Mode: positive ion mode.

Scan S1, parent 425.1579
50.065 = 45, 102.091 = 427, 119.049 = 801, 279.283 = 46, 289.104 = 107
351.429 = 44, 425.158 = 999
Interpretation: Best ion formula, uncertain: C22H26NaO7+. (p = 0.72). RT 11.7 min.
Fragment ions: m/z 119.049 C8H7O+; m/z 289.104 C14H18NaO5+; m/z 425.158 C22H26NaO7+ (precursor)

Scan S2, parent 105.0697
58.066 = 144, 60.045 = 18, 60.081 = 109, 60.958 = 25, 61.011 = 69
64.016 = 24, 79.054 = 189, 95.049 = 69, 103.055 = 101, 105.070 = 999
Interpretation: Best ion formula, uncertain: C8H9+. May be an in-source fragment. RT 12.1 min.

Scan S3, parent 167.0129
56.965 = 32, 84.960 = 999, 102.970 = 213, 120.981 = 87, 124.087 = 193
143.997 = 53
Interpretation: Likely calcium adduct ion: CaC5H7N2O2+. (p = 0.89). RT 11.7 min.

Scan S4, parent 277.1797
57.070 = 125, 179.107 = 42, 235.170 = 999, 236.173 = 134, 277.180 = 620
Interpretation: Ion C17H25O3+, likely [M+H]+ of C17H24O3; structure open. (p = 0.73). RT 12.1 min.
Fragment ions: m/z 57.070 C4H9+; m/z 179.107 C11H15O2+; m/z 235.170 C15H23O2+; m/z 277.180 C17H25O3+ (precursor)
Possible structures for C17H24O3 [M+H]+ (probability): 28% (2,6-ditert-butyl-4-formylphenyl) acetate, CC(=O)Oc1c(C(C)(C)C)cc(C=O)cc1C(C)(C)C; 5% (3,6-ditert-butyl-2-formylphenyl) acetate, CC(=O)Oc1c(C(C)(C)C)ccc(C(C)(C)C)c1C=O; 4% (2,4-ditert-butyl-6-formylphenyl) acetate, CC(=O)Oc1c(C=O)cc(C(C)(C)C)cc1C(C)(C)C; 63% not listed

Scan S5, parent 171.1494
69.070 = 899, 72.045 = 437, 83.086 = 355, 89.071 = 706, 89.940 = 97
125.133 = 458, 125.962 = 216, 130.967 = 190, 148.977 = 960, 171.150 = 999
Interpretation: Best ion formula, uncertain: C9H19N2O+. (p = 0.86). RT 12.4 min.
Fragment ions: m/z 69.070 C5H9+; m/z 72.045 C3H6NO+; m/z 83.086 C6H11+; m/z 89.071 C3H9N2O+; m/z 171.150 C9H19N2O+ (precursor)

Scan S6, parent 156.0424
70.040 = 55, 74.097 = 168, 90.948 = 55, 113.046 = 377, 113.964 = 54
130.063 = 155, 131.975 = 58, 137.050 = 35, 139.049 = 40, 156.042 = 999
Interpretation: No annotation. RT 12.5 min.

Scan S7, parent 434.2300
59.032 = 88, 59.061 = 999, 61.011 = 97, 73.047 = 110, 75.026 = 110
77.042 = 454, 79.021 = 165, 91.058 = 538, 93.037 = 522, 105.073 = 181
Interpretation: Ranked ion formulas (unconfirmed): C23H36N3OS2+ (82% of fragment height). RT 12.5 min.

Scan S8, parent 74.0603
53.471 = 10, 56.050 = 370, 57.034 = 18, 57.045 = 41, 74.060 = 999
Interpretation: Ion C3H8NO+, likely [M+H]+ of C3H7NO; structure open. A better scan would help confirm this. (p = 0.89). RT 11.5 min.
Fragment ions: m/z 56.050 C3H6N+; m/z 57.034 C3H5O+; m/z 74.060 C3H8NO+ (precursor)
Possible structures for C3H7NO [M+H]+ (probability): 37% Aminoacetone, CC(=O)CN; 6% Acetone oxime, CC(C)=NO; 3% N-Methylacetamide, CNC(C)=O; 3% 3-Aminopropanal, NCCC=O; 51% not listed

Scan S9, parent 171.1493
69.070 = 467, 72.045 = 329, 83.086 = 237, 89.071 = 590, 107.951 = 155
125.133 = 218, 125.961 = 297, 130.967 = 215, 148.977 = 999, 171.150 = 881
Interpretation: Best ion formula, uncertain: C9H19N2O+. RT 11.9 min.

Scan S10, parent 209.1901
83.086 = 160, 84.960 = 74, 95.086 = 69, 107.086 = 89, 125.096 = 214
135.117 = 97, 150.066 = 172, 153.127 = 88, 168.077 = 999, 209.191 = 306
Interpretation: Best ion formula, uncertain: C14H25O+. The call may need more than this one scan. Some main peaks are unassigned, so the spectrum may be mixed. RT 12.1 min.

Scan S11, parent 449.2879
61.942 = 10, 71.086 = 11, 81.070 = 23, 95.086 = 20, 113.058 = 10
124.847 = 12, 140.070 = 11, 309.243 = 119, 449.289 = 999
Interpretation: Ranked ion formulas (unconfirmed): C24H42NaO6+ (73% of fragment height). RT 12.3 min.

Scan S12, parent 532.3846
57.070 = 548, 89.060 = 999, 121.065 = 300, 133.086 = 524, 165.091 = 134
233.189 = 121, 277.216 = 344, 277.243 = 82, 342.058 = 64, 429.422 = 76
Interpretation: Likely CC(C)(C)CC(C)(C)c1ccc(OCCOCCOCCOCCOCCOCCOCCO)cc1 (C28H50O8, [M+NH4]+). (p = 0.77). RT 12.0 min.
Fragment ions: m/z 57.070 C4H9+ from *C(C)(C)C; m/z 121.065 C8H9O+; m/z 165.091 C10H13O2+; m/z 277.216 C18H29O2+ from *CCOCCOc1ccc(C(C)(C)CC(C)(C)C)cc1
Possible structures for C28H50O8 [M+NH4]+ (probability): 77% CC(C)(C)CC(C)(C)c1ccc(OCCOCCOCCOCCOCCOCCOCCO)cc1; 23% not listed

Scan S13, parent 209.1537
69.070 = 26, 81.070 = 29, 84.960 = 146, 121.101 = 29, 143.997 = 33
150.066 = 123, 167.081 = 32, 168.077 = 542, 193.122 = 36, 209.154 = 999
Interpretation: Best ion formula, uncertain: C13H21O2+. The call may need more than this one scan. RT 12.2 min.

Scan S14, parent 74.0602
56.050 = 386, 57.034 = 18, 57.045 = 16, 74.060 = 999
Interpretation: Ion C3H8NO+, likely [M+H]+ of C3H7NO; structure open. A better scan would help confirm this. (p = 0.89). RT 12.5 min.
Fragment ions: m/z 56.050 C3H6N+; m/z 57.034 C3H5O+; m/z 74.060 C3H8NO+ (precursor)
Possible structures for C3H7NO [M+H]+ (probability): 37% Aminoacetone, CC(=O)CN; 6% Acetone oxime, CC(C)=NO; 3% N-Methylacetamide, CNC(C)=O; 3% 3-Aminopropanal, NCCC=O; 51% not listed

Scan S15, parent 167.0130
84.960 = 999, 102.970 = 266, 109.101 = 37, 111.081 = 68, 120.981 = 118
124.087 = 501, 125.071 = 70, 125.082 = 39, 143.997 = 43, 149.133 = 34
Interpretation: Likely calcium adduct ion: CaC5H7N2O2+. (p = 0.89). RT 12.4 min.

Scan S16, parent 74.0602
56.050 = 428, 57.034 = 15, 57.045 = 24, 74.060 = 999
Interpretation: Ion C3H8NO+, likely [M+H]+ of C3H7NO; structure open. A better scan would help confirm this. (p = 0.89). RT 11.7 min.
Fragment ions: m/z 56.050 C3H6N+; m/z 74.060 C3H8NO+ (precursor)
Possible structures for C3H7NO [M+H]+ (probability): 37% Aminoacetone, CC(=O)CN; 6% Acetone oxime, CC(C)=NO; 3% N-Methylacetamide, CNC(C)=O; 3% 3-Aminopropanal, NCCC=O; 51% not listed

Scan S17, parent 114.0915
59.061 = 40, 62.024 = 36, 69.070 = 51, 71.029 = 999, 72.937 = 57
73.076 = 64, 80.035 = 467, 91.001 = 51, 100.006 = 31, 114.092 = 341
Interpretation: Best ion formula, uncertain: C6H12NO+. Some main peaks are unassigned, so the spectrum may be mixed. RT 12.0 min.

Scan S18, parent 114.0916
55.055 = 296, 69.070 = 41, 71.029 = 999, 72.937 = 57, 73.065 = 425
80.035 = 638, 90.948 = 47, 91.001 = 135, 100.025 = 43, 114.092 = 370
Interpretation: Best ion formula, uncertain: C6H12NO+. The call may need more than this one scan. Some main peaks are unassigned, so the spectrum may be mixed. RT 11.6 min.

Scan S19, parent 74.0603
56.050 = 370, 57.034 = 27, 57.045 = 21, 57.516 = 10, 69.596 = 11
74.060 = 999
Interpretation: Ion C3H8NO+, likely [M+H]+ of C3H7NO; structure open. A better scan would help confirm this. (p = 0.89). RT 12.3 min.
Fragment ions: m/z 56.050 C3H6N+; m/z 57.034 C3H5O+; m/z 74.060 C3H8NO+ (precursor)
Possible structures for C3H7NO [M+H]+ (probability): 37% Aminoacetone, CC(=O)CN; 6% Acetone oxime, CC(C)=NO; 3% N-Methylacetamide, CNC(C)=O; 3% 3-Aminopropanal, NCCC=O; 51% not listed

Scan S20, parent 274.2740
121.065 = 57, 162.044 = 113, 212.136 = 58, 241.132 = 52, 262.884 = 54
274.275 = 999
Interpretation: Best ion formula, uncertain: C16H36NO2+. RT 12.1 min.

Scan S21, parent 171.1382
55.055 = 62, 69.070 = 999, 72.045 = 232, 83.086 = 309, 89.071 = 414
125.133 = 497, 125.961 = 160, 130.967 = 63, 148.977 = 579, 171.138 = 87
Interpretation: Ion C10H19O2+, likely [M+H]+ of C10H18O2; structure open. (p = 0.90). RT 12.3 min.
Fragment ions: m/z 55.055 C4H7+; m/z 69.070 C5H9+; m/z 83.086 C6H11+; m/z 125.133 C9H17+; m/z 171.138 C10H19O2+ (precursor)

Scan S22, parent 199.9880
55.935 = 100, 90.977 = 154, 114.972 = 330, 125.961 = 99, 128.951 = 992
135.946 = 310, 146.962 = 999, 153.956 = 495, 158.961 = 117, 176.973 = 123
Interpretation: Likely inorganic or metal-containing ion. (p = 0.80). RT 12.0 min.

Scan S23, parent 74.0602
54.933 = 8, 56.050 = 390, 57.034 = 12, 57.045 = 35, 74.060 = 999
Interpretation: Ion C3H8NO+, likely [M+H]+ of C3H7NO; structure open. A better scan would help confirm this. (p = 0.89). RT 12.1 min.
Fragment ions: m/z 56.050 C3H6N+; m/z 74.060 C3H8NO+ (precursor)
Possible structures for C3H7NO [M+H]+ (probability): 37% Aminoacetone, CC(=O)CN; 6% Acetone oxime, CC(C)=NO; 3% N-Methylacetamide, CNC(C)=O; 3% 3-Aminopropanal, NCCC=O; 51% not listed

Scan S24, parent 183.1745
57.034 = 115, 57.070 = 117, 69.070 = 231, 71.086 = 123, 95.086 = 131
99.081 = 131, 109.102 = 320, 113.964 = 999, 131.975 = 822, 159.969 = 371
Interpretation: Ion C12H23O+, likely [M+H]+ of C12H22O; structure open. Some main peaks are unassigned, so the spectrum may be mixed. RT 12.2 min.

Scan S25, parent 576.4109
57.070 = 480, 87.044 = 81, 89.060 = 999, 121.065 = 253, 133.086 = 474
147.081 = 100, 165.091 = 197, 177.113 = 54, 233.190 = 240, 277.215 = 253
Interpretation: Tentatively Anapoe-X-114, CC(C)(C)CC(C)(C)c1ccc(OCCOCCOCCOCCOCCOCCOCCOCCO)cc1 (C30H54O9, [M+NH4]+). (p = 0.51). RT 12.2 min.
Fragment ions: m/z 57.070 C4H9+; m/z 87.044 C4H7O2+; m/z 89.060 C4H9O2+; m/z 121.065 C8H9O+; m/z 133.086 C6H13O3+; m/z 147.081 C10H11O+; m/z 165.091 C10H13O2+; m/z 177.113 C8H17O4+; m/z 233.190 C16H25O+
Possible structures for C30H54O9 [M+NH4]+ (probability): 51% Anapoe-X-114, CC(C)(C)CC(C)(C)c1ccc(OCCOCCOCCOCCOCCOCCOCCOCCO)cc1; 11% CCCCCCCCc1ccc(OCCOCCOCCOCCOCCOCCOCCOCCO)cc1; 38% not listed

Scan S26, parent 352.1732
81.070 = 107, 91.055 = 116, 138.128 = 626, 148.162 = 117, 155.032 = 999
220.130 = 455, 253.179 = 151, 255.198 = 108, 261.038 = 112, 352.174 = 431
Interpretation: Best ion formula, uncertain: C16H27NNaO6+. (p = 0.56). RT 12.3 min.
Fragment ions: m/z 81.070 C6H9+; m/z 91.055 C7H7+; m/z 138.128 C9H16N+; m/z 155.032 C5H8NaO4+; m/z 352.174 C16H27NNaO6+ (precursor)

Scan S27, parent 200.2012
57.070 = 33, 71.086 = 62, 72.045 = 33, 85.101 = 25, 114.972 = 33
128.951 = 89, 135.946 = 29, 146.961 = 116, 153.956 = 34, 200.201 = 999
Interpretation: Best ion formula, uncertain: C12H26NO+. A better scan would help confirm this. RT 12.4 min.

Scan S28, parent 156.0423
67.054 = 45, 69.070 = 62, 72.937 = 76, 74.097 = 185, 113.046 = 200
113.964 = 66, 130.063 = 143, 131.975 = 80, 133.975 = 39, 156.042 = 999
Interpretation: Unknown. RT 11.8 min.

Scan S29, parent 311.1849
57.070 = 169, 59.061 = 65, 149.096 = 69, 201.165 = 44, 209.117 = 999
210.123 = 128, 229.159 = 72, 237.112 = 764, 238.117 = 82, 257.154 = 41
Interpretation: Ion C17H27O5+, likely [M+H]+ of C17H26O5; structure open. (p = 0.77). RT 12.1 min.
Fragment ions: m/z 57.070 C4H9+; m/z 149.096 C10H13O+; m/z 209.117 C12H17O3+; m/z 229.159 C16H21O+; m/z 237.112 C13H17O4+; m/z 257.154 C17H21O2+

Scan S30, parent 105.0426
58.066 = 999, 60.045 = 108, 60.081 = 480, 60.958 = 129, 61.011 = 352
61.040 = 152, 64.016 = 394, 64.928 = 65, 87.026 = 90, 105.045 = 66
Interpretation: No annotation. RT 11.9 min.

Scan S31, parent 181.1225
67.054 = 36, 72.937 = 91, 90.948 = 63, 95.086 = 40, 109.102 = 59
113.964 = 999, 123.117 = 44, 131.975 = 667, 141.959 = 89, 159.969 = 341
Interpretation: Best ion formula, uncertain: C11H17O2+. The call may need more than this one scan. Some main peaks are unassigned, so the spectrum may be mixed. RT 11.9 min.

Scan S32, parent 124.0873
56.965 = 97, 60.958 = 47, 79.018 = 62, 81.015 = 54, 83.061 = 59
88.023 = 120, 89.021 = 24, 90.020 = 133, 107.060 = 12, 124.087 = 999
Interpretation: Best ion formula, uncertain: C6H10N3+. A better scan would help confirm this. RT 11.6 min.

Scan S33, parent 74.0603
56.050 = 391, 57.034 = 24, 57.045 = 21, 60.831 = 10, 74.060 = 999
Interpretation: Best ion formula, uncertain: C3H8NO+. A better scan would help confirm this. (p = 0.87). RT 11.9 min.
Fragment ions: m/z 56.050 C3H6N+; m/z 57.034 C3H5O+; m/z 74.060 C3H8NO+ (precursor)
Possible structures for C3H7NO [M+H]+ (probability): 12% 2-aminoprop-2-en-1-ol, C=C(N)CO; 9% N-Methylacetamide, CNC(C)=O; 7% Propanamide, CCC(N)=O; 6% 3-aminoprop-2-en-1-ol, NC=CCO; 6% Aminoacetone, CC(=O)CN; 60% not listed

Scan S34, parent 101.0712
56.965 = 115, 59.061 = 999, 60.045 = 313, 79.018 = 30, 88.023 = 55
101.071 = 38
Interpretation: Best ion formula, uncertain: C4H9N2O+. (p = 0.88). RT 12.1 min.
Fragment ions: m/z 59.061 C2H7N2+; m/z 60.045 C2H6NO+; m/z 101.071 C4H9N2O+ (precursor)

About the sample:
Run details: run type: pooled QC; method: positive mode, data-dependent MS2, Q Exactive
Title: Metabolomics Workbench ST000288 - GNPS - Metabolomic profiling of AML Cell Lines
Tags: Metabolomics Workbench, ST000288, In vitro study
